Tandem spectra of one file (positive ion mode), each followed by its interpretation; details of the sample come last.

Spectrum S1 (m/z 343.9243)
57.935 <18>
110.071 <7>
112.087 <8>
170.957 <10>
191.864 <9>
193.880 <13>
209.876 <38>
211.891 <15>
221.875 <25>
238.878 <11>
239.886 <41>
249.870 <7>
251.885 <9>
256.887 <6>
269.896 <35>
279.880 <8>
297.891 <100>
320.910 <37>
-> Likely inorganic or metal-containing ion. Estimated probability 0.80. tR 506 s.

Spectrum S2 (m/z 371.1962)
55.029 <5> "C2H3N2+"
84.960 <16>
130.065 <82> "C9H8N+"
138.091 <12> "C8H12NO+"
140.107 <75> "C8H14NO+"
158.928 <15>
204.933 <13>
214.917 <26>
222.944 <8>
232.928 <100>
250.938 <55>
292.929 <19>
310.941 <10>
311.175 <83> "C19H23N2O2+"
371.195 <24> "precursor"
-> Ion formula probably C21H27N2O4+. Estimated probability 0.55. tR 178 s.

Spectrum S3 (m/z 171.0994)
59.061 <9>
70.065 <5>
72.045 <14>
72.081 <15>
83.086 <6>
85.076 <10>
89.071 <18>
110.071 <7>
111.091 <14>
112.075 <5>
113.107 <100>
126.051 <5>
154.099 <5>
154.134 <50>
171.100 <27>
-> By mass alone: 113.107 C6H13N2+, 111.091 C6H11N2+. tR 388 s.

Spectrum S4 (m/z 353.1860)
122.061 <4> "C7H8NO+"
130.065 <4> "C9H8N+"
144.081 <13> "C10H10N+"
168.081 <4> "C12H10N+"
170.096 <14> "C12H12N+"
171.091 <6> "C11H11N2+"
184.077 <4>
196.075 <5> "C13H10NO+"
223.086 <19> "C14H11N2O+"
237.233 <3>
275.117 <4> "C18H15N2O+"
278.991 <4>
293.164 <51> "C19H21N2O+"
311.140 <4> "C18H19N2O3+"
321.160 <6> "C20H21N2O2+"
335.139 <4>
353.186 <100> "precursor"
-> Tentatively 3-oxo-coronaridine, CCC1CC2CC3(C(=O)OC)c4[nH]c5ccccc5c4CCN(C2=O)C13 or a related isomer (C21H24N2O3, [M+H]+). Estimated probability 0.50. tR 199 s.
Chance of each structure for C21H24N2O3 [M+H]+: 3-oxo-coronaridine, CCC1CC2CC3(C(=O)OC)c4[nH]c5ccccc5c4CCN(C2=O)C13, p=0.39; C=C(CC)CC1CC2(C(=O)OC)c3[nH]c4ccccc4c3CCN2C1=O, p=0.06; none of these, p=0.55

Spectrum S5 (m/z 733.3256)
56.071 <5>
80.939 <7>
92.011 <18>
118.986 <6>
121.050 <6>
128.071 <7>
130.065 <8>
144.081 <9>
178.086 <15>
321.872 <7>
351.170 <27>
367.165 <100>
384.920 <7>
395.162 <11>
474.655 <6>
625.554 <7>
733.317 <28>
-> The ion at 367.165 would be the monomer if this is a proton-bound dimer. By mass alone: 144.081 C10H10N+, 130.065 C9H8N+, 128.071 C6H10NO2+. tR 177 s.

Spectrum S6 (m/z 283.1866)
56.998 <6> "C2HO2+"
70.066 <20> "C4H8N+"
84.960 <8>
91.877 <8>
144.102 <13> "C7H14NO2+"
154.928 <9>
162.112 <58> "C7H16NO3+"
180.984 <9>
189.039 <8>
219.165 <8>
283.185 <100> "precursor"
-> Tentatively Bis-tris propane, OCC(CO)(CO)NCCCNC(CO)(CO)CO or a related isomer (C11H26N2O6, [M+H]+). Class: Organonitrogen compounds. Estimated probability 0.50. tR 181 s.
Chance of each structure for C11H26N2O6 [M+H]+: Bis-tris propane, OCC(CO)(CO)NCCCNC(CO)(CO)CO, p=0.40; none of these, p=0.60

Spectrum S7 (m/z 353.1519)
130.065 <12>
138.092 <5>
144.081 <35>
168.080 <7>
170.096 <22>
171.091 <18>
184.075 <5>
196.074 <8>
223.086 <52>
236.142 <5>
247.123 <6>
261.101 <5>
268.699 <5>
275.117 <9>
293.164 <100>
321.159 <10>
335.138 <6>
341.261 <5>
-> By mass alone: 171.091 C11H11N2+, 170.096 C12H12N+, 144.081 C10H10N+, 138.092 C8H12NO+, 130.065 C9H8N+. tR 197 s.

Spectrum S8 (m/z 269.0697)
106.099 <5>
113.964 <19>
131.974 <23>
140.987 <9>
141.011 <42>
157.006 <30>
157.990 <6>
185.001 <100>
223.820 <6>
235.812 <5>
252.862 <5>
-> Reads as iron adduct ion (FeC9H17N4O2+). Estimated probability 0.64. tR 491 s.

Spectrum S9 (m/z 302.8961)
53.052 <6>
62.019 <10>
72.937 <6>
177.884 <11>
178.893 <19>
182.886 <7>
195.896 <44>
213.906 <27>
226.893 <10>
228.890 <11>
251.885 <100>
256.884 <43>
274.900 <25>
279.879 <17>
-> Likely inorganic or metal-containing ion. Estimated probability 0.80. tR 524 s.

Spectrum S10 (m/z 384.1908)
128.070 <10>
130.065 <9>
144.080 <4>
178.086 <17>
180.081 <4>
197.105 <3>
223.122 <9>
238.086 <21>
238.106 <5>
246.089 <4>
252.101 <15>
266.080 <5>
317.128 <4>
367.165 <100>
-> Mass differences fit NH3 to 367.165. Candidate ion formulas, none certain: C21H26N3O4+ (100% of fragment height). Under C21H26N3O4+: peaks explained: 367.165 C21H23N2O4+, 266.080 C16H12NO3+, 252.101 C16H14NO2+, 238.106 C12H16NO4+, 238.086 C15H12NO2+, 223.122 C15H15N2+, 178.086 C10H12NO2+, 130.065 C9H8N+, 128.070 C6H10NO2+. tR 177 s.

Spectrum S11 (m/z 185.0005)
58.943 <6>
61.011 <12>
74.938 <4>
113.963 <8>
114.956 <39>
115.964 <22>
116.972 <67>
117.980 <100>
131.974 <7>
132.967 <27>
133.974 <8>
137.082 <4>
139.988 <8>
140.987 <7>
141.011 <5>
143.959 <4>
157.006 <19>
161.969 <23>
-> Likely inorganic or metal-containing ion. Estimated probability 0.80. tR 494 s.

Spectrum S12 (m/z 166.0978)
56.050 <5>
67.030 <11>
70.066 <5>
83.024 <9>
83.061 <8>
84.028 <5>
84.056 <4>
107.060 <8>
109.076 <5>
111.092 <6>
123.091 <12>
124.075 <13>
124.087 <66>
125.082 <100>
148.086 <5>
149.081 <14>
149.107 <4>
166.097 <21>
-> Likely formula C8H11N3O ([M+H]+, ion C8H12N3O+). tR 442 s.

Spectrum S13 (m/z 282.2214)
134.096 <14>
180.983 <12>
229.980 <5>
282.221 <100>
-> Likely formula C20H27N ([M+H]+, ion C20H28N+). tR 366 s.

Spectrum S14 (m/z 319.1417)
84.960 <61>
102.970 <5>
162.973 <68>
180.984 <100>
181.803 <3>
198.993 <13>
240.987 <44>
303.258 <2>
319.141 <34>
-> The ion is C18H20N2NaO2+. This ion alone may not settle the call. Some main peaks are unassigned, so the spectrum may be mixed. tR 159 s.

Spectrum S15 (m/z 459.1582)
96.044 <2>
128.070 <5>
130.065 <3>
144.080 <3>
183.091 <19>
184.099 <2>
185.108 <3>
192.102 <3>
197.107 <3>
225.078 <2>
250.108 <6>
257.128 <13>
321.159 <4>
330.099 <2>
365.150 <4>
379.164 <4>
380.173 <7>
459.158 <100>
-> By mass alone: 144.080 C10H10N+, 130.065 C9H8N+, 96.044 C5H6NO+. Commonly read as 130.065 (indole methylene), though other structures fit. Candidate ion formulas, none certain: C23H27N2O6S+ (100% of fragment height). tR 174 s.

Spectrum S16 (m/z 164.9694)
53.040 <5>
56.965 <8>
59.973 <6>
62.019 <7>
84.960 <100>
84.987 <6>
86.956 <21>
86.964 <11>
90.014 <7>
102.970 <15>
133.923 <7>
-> Likely inorganic or metal-containing ion. Estimated probability 0.80. tR 244 s.

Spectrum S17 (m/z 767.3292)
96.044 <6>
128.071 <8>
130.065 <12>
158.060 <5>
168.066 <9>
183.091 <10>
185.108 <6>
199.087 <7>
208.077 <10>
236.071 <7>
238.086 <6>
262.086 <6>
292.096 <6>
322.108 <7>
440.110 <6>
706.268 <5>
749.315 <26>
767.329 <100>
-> By mass alone: 168.066 C8H10NO3+, 130.065 C9H8N+, 128.071 C6H10NO2+, 96.044 C5H6NO+. Commonly read as 130.065 (indole methylene), though other structures fit. tR 202 s.

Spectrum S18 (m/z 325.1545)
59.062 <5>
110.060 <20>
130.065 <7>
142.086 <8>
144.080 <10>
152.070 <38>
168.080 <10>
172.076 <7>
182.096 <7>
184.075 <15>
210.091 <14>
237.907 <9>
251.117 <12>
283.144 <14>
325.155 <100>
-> Mass differences fit C2H2O to 283.144. Candidate ion formulas, none certain: C19H21N2O3+ (82% of fragment height). If right, neutral C19H20N2O3, [M+H]+. Under C19H21N2O3+: fragment formulas: 283.144 C17H19N2O2+, 251.117 C16H15N2O+, 210.091 C14H12NO+, 184.075 C12H10NO+, 182.096 C13H12N+, 172.076 C11H10NO+, 168.080 C12H10N+, 152.070 C8H10NO2+, 144.080 C10H10N+, 142.086 C7H12NO2+, 130.065 C9H8N+, 110.060 C6H8NO+. tR 155 s.

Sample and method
Mass spectrometer: LTQ Orbitrap
Method: positive mode, LTQ Orbitrap
Run type: standard
Material: pure plant-isolated natural compound
Data set: MSMS-Chooser-[PF017811-01]
